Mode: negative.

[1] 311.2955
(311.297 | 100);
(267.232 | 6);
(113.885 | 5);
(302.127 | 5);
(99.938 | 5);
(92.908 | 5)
Tentative composition C20H39O2-. Possibly formed in the source. The spectrum may be mixed. Retention time: 8.4 min. Energy setting: 30.

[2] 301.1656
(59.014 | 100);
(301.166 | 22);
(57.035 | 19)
The ion is C15H25O6-. This scan alone may not settle the call. The spectrum may be mixed. Retention time: 8.4 min. Energy setting: 30.
Peak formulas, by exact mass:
57.035: C3H5O-
59.014: C2H3O2-
301.166: precursor

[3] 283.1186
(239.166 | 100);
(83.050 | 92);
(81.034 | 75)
The ion is C14H19O6-. This scan alone may not settle the call. The spectrum may be mixed. Retention time: 8.4 min. Energy setting: 30.
Peak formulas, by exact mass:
81.034: C5H5O-
83.050: C5H7O-

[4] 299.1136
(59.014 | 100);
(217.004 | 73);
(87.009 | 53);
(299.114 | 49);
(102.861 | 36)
Tentative composition C14H19O7-. The spectrum may be mixed. Retention time: 8.4 min. Energy setting: 30.
Peak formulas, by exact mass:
59.014: C2H3O2-
87.009: C3H3O3-
299.114: precursor

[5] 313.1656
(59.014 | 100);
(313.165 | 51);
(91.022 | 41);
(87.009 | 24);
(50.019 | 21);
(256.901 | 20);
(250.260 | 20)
Tentative composition C16H25O6-. This scan alone may not settle the call. The spectrum may be mixed. Retention time: 8.4 min. Energy setting: 30.
Peak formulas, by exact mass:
59.014: C2H3O2-
87.009: C3H3O3-
313.165: precursor

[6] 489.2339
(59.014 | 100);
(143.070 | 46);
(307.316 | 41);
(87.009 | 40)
Tentative composition C23H37O11-. This scan alone may not settle the call. The spectrum may be mixed. Retention time: 8.4 min. Energy setting: 30.
Peak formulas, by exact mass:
59.014: C2H3O2-
87.009: C3H3O3-

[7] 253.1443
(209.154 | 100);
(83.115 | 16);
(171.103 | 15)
Likely formula C14H22O4 ([M-H]-, ion C14H21O4-). The spectrum may be mixed. Retention time: 8.4 min. Energy setting: 30.
Ranked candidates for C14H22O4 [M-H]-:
C=C1C(=O)OC(CCCCCCCC)C1C(=O)O, p=26%
4-methyl-2-octyl-5-oxo-2H-furan-3-carboxylic acid, CCCCCCCCC1OC(=O)C(C)=C1C(=O)O, p=4%
none of these, p=70%
Peak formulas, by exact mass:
171.103: C9H15O3-
209.154: C13H21O2-

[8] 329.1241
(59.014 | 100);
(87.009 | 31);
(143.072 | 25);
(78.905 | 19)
Tentative composition C15H21O8-. This scan alone may not settle the call. The spectrum may be mixed. Retention time: 8.4 min. Energy setting: 30.
Peak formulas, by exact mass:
59.014: C2H3O2-
87.009: C3H3O3-
143.072: C7H11O3-

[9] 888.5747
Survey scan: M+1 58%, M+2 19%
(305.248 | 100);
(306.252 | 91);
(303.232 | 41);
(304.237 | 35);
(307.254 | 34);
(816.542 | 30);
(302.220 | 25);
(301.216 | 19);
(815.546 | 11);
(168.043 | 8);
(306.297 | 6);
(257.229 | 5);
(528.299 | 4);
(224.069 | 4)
Likely the lipid PE 44:8 (C49H82NO8P, [M+HCOO]-). Retention time: 8.4 min. Energy setting: 30.

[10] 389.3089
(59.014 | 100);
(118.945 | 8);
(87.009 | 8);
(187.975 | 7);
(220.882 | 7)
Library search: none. Formula candidates: C22H45O3S-, score 0.32. The spectrum may be mixed. Retention time: 8.4 min. Energy setting: 30.

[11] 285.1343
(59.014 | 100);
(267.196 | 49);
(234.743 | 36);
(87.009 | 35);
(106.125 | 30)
Tentative composition C14H21O6-. The spectrum may be mixed. Retention time: 8.4 min. Energy setting: 30.
Peak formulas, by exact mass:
59.014: C2H3O2-
87.009: C3H3O3-

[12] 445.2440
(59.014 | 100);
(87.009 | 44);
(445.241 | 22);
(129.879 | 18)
Tentative composition C22H37O9-. This scan alone may not settle the call. The spectrum may be mixed. Retention time: 8.4 min. Energy setting: 30.
Peak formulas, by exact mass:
59.014: C2H3O2-
87.009: C3H3O3-
445.241: precursor

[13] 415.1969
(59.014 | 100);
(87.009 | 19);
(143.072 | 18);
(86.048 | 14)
Tentative composition C20H31O9-. The spectrum may be mixed. Retention time: 8.4 min. Energy setting: 30.
Peak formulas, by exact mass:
59.014: C2H3O2-
87.009: C3H3O3-
143.072: C7H11O3-

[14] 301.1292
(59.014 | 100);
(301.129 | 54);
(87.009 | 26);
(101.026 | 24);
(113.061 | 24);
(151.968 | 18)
Tentative composition C14H21O7-. The spectrum may be mixed. Retention time: 8.4 min. Energy setting: 30.
Peak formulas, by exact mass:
59.014: C2H3O2-
87.009: C3H3O3-
113.061: C6H9O2-
301.129: precursor

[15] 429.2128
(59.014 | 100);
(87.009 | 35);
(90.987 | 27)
The ion is C21H33O9-. This scan alone may not settle the call. The spectrum may be mixed. Retention time: 8.4 min. Energy setting: 30.
Peak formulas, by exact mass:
59.014: C2H3O2-
87.009: C3H3O3-

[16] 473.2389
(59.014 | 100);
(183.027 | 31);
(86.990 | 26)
Tentative composition C23H37O10-. This ion alone may not settle the call. The spectrum may be mixed. Retention time: 8.4 min. Energy setting: 30.
Peak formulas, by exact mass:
59.014: C2H3O2-

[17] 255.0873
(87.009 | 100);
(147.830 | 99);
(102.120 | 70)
Tentative composition C12H15O6-. The spectrum may be mixed. Retention time: 8.4 min. Energy setting: 30.

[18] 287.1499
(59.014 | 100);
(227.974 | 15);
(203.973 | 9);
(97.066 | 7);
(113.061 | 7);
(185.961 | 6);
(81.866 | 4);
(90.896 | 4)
Tentative composition C14H23O6-. The spectrum may be mixed. Retention time: 8.4 min. Energy setting: 30.
Peak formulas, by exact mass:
59.014: C2H3O2-
97.066: C6H9O-
113.061: C6H9O2-

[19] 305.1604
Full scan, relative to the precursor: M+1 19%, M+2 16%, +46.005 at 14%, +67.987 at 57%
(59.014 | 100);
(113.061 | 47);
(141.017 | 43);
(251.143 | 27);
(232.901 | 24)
Tentative composition C14H25O7-. This scan alone may not settle the call. Retention time: 8.4 min. Energy setting: 30.
Peak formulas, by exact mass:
59.014: C2H3O2-
113.061: C6H9O2-

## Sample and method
Sample origin: Caenorhabditis elegans
Mass spectrometer: Thermo Orbitrap ID-X Tribrid
Genotype: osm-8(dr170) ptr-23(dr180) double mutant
Time: day 1 adult
Method: negative mode lipidomics, C18
Material: whole worms (day 1 adults)
Medium: NGM plates with OP50, 51 mM NaCl
Sample metadata: sample source: C.Elegans tissue
Dataset: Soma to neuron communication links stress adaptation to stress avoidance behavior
